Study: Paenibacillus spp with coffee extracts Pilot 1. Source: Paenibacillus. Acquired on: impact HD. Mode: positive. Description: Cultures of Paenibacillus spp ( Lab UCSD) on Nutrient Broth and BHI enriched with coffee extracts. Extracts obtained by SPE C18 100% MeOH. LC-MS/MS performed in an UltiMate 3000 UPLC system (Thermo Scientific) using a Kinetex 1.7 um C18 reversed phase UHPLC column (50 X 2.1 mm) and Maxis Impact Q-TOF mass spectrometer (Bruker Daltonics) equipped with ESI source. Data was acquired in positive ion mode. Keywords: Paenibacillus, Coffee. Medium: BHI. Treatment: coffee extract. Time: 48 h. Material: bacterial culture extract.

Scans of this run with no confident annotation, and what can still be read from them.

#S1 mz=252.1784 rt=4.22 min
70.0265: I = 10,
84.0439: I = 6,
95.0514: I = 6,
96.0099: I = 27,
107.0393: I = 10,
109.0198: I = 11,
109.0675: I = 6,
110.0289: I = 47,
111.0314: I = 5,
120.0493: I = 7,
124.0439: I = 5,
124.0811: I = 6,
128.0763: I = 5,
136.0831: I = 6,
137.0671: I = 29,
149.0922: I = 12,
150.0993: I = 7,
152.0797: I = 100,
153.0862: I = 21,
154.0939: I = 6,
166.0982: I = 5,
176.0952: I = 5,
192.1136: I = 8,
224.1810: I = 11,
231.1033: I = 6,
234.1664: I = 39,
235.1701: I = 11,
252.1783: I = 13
Precursor loses H2O to 234.1664. No formula scored well. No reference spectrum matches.

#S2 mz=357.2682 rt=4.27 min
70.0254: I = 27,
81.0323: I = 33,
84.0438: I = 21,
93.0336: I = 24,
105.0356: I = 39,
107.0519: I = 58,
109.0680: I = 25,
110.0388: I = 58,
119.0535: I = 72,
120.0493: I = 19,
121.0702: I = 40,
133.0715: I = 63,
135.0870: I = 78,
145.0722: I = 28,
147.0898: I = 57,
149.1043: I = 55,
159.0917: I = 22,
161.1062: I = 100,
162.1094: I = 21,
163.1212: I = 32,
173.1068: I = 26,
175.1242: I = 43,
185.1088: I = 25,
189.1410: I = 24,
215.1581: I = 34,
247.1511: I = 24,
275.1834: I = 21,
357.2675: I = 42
Low-mass fragments fit 93.0336 C6H5O+, 84.0438 C4H6NO+. Possible markers: 84.0438 (glutamate or glutamine fragment). No formula scored well. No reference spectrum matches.

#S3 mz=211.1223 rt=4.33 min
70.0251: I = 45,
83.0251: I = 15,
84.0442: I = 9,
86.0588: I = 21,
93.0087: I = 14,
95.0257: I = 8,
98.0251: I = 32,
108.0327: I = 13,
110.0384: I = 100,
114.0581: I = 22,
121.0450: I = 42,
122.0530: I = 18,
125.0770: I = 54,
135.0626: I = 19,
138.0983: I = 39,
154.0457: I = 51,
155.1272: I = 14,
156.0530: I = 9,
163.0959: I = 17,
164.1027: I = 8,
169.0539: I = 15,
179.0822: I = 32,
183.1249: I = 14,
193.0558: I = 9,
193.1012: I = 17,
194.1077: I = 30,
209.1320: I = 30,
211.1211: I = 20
No formula scored well. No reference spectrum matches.

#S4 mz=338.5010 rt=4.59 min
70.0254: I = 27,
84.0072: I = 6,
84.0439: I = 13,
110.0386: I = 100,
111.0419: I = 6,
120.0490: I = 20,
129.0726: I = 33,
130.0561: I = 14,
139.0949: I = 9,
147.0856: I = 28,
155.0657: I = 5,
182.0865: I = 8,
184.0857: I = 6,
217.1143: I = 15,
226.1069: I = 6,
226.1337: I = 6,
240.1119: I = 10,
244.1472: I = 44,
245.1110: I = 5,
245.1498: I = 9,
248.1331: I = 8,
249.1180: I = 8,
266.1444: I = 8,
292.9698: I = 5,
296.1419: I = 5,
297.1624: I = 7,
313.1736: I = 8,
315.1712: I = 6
Low-mass fragments fit 84.0439 C4H6NO+, 84.0072 C3H2NO2+. No formula scored well. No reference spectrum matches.

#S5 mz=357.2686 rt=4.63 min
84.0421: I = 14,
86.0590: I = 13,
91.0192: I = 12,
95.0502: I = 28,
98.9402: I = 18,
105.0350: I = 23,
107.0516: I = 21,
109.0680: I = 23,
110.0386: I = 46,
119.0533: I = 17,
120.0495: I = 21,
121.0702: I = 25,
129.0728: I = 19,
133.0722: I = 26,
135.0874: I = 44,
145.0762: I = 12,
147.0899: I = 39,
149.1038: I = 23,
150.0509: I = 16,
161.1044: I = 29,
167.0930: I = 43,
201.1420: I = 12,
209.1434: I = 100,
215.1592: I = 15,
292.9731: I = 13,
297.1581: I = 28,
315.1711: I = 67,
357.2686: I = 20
Low-mass fragments fit 145.0762 C9H9N2+. No formula scored well. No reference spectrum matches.

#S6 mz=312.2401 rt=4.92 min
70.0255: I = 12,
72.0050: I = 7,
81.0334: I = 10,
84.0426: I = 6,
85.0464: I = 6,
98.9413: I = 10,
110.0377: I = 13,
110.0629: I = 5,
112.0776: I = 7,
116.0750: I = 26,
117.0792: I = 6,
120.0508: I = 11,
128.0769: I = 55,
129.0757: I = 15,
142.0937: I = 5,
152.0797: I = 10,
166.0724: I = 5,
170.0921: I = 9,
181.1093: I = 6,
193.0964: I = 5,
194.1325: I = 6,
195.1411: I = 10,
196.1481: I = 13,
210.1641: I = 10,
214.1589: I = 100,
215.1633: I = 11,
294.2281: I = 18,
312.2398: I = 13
Precursor loses H2O to 294.2281. Low-mass fragments fit 170.0921 C7H12N3O2+. No formula scored well. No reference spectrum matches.

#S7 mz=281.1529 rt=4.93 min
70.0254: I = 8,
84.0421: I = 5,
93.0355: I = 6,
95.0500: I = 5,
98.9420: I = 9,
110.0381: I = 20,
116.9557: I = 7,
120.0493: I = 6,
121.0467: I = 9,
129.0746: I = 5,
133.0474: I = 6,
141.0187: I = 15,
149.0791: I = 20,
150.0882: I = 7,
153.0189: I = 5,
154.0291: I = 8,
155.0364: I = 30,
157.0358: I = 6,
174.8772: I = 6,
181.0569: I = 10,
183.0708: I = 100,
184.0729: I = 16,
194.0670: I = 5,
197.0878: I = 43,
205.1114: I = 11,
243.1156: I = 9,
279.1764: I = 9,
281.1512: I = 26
Low-mass fragments fit 95.0500 C6H7O+. No formula scored well. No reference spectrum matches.

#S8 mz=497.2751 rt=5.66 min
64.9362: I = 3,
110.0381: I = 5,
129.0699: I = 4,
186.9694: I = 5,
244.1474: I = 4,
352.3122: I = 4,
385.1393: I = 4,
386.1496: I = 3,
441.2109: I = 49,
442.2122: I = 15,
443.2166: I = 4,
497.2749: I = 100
Precursor loses C4H8 to 441.2109. No formula scored well. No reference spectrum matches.

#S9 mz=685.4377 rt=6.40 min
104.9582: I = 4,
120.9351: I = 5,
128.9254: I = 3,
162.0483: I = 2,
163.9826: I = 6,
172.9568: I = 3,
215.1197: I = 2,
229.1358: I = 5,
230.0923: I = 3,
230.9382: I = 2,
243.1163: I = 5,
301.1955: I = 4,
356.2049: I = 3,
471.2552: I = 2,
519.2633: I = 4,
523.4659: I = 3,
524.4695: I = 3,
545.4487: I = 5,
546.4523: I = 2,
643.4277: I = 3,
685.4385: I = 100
Tentative composition C42H63NaO4P+. Another ion of the same compound would help confirm this.

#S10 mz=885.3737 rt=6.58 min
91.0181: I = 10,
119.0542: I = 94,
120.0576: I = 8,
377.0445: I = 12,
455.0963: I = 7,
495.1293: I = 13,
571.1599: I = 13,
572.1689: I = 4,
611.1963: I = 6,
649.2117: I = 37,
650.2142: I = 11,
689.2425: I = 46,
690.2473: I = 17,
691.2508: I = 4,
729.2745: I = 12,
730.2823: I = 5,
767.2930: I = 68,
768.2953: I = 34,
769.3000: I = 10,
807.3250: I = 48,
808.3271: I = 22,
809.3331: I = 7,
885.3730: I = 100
Tentative composition C42H61O20+. Another ion of the same compound would help confirm this.

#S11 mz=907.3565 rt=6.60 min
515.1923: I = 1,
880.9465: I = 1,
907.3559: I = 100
Tentative composition C42H60NaO20+. This scan alone may not settle the call. (p = 0.70)

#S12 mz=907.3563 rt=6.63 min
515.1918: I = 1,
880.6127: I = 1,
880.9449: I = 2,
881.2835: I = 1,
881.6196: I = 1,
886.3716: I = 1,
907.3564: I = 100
Tentative composition C42H60NaO20+. This scan alone may not settle the call.

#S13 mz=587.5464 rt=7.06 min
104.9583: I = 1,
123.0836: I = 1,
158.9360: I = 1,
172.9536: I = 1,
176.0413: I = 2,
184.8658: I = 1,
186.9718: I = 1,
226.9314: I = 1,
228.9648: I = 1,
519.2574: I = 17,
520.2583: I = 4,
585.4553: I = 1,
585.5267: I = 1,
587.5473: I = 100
Likely inorganic or metal-containing ion. This scan alone may not settle the call. (p = 0.76)

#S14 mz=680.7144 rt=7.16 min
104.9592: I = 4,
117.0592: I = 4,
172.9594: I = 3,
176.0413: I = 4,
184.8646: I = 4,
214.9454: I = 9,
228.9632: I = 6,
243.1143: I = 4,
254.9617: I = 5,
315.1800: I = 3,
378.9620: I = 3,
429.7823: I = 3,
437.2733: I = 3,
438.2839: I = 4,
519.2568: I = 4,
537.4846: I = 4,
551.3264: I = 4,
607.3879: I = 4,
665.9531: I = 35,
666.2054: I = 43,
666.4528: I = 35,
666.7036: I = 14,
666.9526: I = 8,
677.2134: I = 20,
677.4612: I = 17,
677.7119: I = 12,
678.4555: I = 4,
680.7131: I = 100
Likely inorganic or metal-containing ion. This scan alone may not settle the call. (p = 0.75)

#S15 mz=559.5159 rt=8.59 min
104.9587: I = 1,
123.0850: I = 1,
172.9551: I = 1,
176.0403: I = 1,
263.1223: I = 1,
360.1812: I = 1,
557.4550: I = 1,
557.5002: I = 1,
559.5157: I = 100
Likely inorganic or metal-containing ion. This scan alone may not settle the call. (p = 0.76)

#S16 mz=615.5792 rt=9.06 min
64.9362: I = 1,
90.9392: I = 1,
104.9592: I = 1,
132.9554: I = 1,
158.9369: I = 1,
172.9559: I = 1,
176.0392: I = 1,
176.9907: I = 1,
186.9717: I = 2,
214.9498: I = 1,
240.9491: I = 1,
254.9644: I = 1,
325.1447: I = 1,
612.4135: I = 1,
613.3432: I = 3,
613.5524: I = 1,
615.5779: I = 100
Likely inorganic or metal-containing ion. This scan alone may not settle the call. (p = 0.78)

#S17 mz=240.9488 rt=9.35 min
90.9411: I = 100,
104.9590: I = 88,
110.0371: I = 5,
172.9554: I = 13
Likely inorganic or metal-containing ion. (p = 0.80)

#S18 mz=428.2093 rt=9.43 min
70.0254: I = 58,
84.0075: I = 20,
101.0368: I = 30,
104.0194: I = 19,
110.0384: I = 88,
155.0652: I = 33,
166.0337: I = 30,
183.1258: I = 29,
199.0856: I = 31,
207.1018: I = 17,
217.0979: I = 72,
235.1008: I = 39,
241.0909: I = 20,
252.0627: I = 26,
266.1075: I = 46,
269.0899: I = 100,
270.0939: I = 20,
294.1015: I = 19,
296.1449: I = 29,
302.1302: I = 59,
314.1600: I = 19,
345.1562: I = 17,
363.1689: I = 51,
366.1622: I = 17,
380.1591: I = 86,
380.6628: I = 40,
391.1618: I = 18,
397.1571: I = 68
Reads as calcium adduct ion (CaC17H39NO6Cl+). (p = 0.59)

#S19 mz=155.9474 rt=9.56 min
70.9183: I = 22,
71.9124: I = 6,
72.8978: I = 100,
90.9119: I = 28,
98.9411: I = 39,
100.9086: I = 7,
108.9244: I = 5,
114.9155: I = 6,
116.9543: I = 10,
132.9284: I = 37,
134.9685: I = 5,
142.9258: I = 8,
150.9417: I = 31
Likely inorganic or metal-containing ion. (p = 0.80)
